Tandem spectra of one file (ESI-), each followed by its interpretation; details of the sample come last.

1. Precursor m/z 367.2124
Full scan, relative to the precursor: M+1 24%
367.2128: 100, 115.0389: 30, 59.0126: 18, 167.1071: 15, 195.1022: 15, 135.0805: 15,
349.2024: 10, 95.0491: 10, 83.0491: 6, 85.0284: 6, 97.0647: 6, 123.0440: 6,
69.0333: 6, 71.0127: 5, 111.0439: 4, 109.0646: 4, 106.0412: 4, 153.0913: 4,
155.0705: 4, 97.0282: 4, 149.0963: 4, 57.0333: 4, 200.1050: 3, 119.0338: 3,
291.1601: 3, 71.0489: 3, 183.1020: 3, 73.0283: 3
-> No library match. Formula: undetermined. By mass alone: 155.0705 C8H11O3-, 149.0963 C10H13O-, 135.0805 C9H11O-, 123.0440 C7H7O2-, 119.0338 C4H7O4-, 115.0389 C5H7O3-, 111.0439 C6H7O2-, 109.0646 C7H9O-, 97.0647 C6H9O-, 97.0282 C5H5O2-, 95.0491 C6H7O-, 85.0284 C4H5O2-, 83.0491 C5H7O-, 73.0283 C3H5O2-, 71.0127 C3H3O2-, 59.0126 C2H3O2-. Retention time: 2.3 min. CE 35.

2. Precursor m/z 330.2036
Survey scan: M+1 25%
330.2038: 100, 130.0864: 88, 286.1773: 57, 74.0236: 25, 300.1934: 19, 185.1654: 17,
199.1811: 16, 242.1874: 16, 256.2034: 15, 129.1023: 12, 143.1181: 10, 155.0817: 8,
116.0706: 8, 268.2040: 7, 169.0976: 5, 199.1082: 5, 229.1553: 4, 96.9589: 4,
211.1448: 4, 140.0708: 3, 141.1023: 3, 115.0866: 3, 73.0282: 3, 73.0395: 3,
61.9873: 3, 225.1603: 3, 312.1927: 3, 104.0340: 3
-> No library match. Formula: undetermined. By mass alone: 143.1181 C7H15N2O-, 130.0864 C6H12NO2-, 129.1023 C6H13N2O-, 116.0706 C5H10NO2-, 74.0236 C2H4NO2-. Often a marker: 74.0236 (glycinate); isomers are possible. Retention time: 2.3 min. CE 35.

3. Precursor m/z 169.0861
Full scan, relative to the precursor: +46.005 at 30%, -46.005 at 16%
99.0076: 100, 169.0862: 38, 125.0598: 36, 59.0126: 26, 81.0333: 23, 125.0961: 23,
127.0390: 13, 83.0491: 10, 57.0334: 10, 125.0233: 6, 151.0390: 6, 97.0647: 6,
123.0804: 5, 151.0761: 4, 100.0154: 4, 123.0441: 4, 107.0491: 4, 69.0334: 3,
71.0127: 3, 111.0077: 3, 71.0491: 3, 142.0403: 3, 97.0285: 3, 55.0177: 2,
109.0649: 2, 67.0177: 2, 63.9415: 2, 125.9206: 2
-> Ion formula probably C9H13O3-. May be an in-source fragment. Estimated probability 0.87. Retention time: 2.4 min. CE 35.
Fragment ions: 169.0862 = precursor | 127.0390 = C6H7O3- | 125.0961 = C8H13O- | 125.0598 = C7H9O2- | 125.0233 = C6H5O3- | 123.0804 = C8H11O- | 123.0441 = C7H7O2- | 99.0076 = C4H3O3- | 97.0647 = C6H9O- | 83.0491 = C5H7O- | 81.0333 = C5H5O- | 59.0126 = C2H3O2- | 57.0334 = C3H5O-

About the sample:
Instrument: Q Exactive
Study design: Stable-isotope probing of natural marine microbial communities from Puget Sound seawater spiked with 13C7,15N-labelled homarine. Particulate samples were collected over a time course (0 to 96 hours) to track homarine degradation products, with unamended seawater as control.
Sample metadata: time: 24 hours; dose: 90 nM; setting: Puget Sound seawater, 8 m depth, summer; method: HILIC negative mode DDA; material: marine particulate matter on filter; treatment: 13C7,15N-labelled homarine; latitude and longitude as deposited: 48.15 N, 123.01 W
Dataset: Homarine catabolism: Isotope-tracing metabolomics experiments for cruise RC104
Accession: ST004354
